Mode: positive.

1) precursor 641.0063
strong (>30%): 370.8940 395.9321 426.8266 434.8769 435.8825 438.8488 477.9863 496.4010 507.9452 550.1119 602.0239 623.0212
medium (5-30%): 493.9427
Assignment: Likely inorganic or metal-containing ion. Retention time: 120 s.

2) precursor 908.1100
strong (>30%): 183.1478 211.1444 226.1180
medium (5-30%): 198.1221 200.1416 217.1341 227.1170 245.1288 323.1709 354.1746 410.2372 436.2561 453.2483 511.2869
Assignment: Formula: undetermined. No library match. Retention time: 302 s.

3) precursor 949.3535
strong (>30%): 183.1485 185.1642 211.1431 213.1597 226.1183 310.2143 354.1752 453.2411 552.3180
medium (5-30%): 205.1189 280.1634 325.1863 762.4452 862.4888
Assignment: Formula: undetermined. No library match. Retention time: 276 s.

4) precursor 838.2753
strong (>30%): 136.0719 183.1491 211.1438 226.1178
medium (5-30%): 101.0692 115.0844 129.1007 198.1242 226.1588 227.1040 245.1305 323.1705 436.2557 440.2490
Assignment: Formula: undetermined. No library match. Retention time: 307 s.

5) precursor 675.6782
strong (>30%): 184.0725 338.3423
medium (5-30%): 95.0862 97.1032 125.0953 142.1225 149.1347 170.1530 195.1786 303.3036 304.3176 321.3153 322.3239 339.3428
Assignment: Possibly a dimer of the ion at 338.3423. Fragments with one fitting formula: 95.0862 C7H11+. Formula: undetermined. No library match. Retention time: 552 s.

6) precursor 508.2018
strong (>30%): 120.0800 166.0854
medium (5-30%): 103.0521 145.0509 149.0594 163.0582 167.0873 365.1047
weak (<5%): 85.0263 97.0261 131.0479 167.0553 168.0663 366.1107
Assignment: Fragments with one fitting formula: 145.0509 C7H5N4+, 120.0800 C8H10N+. Formula: undetermined. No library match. Retention time: 29 s.

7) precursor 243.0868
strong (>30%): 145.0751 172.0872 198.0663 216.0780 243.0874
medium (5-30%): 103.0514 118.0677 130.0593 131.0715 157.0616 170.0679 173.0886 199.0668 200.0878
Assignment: Likely lumichrome, Cc1cc2nc3[nH]c(=O)[nH]c(=O)c3nc2cc1C (C12H10N4O2, [M+H]+). Class: Pteridines and derivatives. This scan alone may not settle the call. Retention time: 209 s.
Assigned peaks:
m/z 243.0874 C12H11N4O2+ (precursor)
m/z 198.0663 C11H8N3O+ (loss of CH3NO)
m/z 172.0872 C10H10N3+ (loss of C2HNO2)
m/z 145.0751 C9H9N2+ (loss of C3H2N2O2)
Possible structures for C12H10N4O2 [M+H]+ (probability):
lumichrome, Cc1cc2nc3[nH]c(=O)[nH]c(=O)c3nc2cc1C 83%
something else 17%

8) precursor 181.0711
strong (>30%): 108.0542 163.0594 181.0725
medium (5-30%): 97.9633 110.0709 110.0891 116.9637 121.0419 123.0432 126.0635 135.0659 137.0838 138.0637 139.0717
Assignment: Best ion formula, uncertain: C7H9N4O2+. Retention time: 36 s.

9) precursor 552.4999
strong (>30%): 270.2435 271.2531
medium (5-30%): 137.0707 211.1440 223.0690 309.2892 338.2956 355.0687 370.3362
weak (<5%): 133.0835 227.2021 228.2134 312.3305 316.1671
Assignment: Best ion formula, uncertain: C34H66NO4+. Retention time: 628 s.
Assigned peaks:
m/z 270.2435 C16H32NO2+

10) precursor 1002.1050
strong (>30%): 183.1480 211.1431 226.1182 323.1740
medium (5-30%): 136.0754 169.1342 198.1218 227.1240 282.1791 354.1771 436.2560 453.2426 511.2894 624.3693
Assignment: Fragments with one fitting formula: 169.1342 C9H17N2O+. Formula: undetermined. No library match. Retention time: 300 s.

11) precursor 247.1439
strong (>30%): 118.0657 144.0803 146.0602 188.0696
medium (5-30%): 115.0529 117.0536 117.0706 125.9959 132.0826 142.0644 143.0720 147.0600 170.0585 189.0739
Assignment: Best ion formula, uncertain: C14H19N2O2+. This scan alone may not settle the call. Retention time: 75 s.
Assigned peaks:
m/z 188.0696 C11H10NO2+ (loss of C3H9N)
m/z 146.0602 C9H8NO+
m/z 144.0803 C10H10N+
m/z 143.0720 C10H9N+•
m/z 142.0644 C10H8N+
m/z 118.0657 C8H8N+
m/z 117.0706 C9H9+

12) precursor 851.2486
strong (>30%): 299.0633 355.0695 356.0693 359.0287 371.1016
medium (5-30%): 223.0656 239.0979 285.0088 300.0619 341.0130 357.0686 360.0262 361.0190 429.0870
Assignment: Likely siloxane background ion. Retention time: 622 s.

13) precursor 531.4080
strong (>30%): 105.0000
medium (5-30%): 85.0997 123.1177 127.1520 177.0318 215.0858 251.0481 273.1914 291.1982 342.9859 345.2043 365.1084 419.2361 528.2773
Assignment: Likely CCCCCCCCCCCCOC(=O)CCSCCC(=O)OCCCCCCC(O)CCCCC or a close isomer (C30H58O5S, [M+H]+). Class: Carboxylic acids and derivatives. Retention time: 601 s.
Assigned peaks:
m/z 291.1982 C15H31O3S+
m/z 123.1177 C9H15+
m/z 105.0000 C3H5O2S+
Possible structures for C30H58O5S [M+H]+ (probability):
Didodecyl 3,3'-sulphinylbispropionate, CCCCCCCCCCCCOC(=O)CC[S+]([O-])CCC(=O)OCCCCCCCCCCCC 18%
CCCCCCCCCCCCOC(=O)CCSCCC(=O)OCCCCCCC(O)CCCCC 8%
something else 74%

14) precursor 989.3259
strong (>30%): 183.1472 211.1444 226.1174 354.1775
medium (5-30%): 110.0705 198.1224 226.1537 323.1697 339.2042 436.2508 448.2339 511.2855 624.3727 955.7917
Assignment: Fragments with one fitting formula: 110.0705 C5H8N3+. Formula: undetermined. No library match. Retention time: 321 s.

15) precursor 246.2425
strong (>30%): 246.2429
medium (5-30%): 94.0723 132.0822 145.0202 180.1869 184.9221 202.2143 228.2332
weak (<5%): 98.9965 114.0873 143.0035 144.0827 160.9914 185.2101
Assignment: Best ion formula, uncertain: C14H32NO2+. Retention time: 274 s.

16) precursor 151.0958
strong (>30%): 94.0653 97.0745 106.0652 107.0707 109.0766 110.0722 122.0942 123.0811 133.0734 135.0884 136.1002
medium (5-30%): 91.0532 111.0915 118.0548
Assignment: Best ion formula, uncertain: C6H15O4+. This scan alone may not settle the call. Some main peaks are unassigned, so the spectrum may be mixed. Retention time: 728 s.

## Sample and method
Organism or sample type: Homo sapiens
MS platform: maXis
Method: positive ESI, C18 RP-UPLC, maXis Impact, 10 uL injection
Extract: methanol-water (4:1)
Material: breast milk
Clinical group: healthy
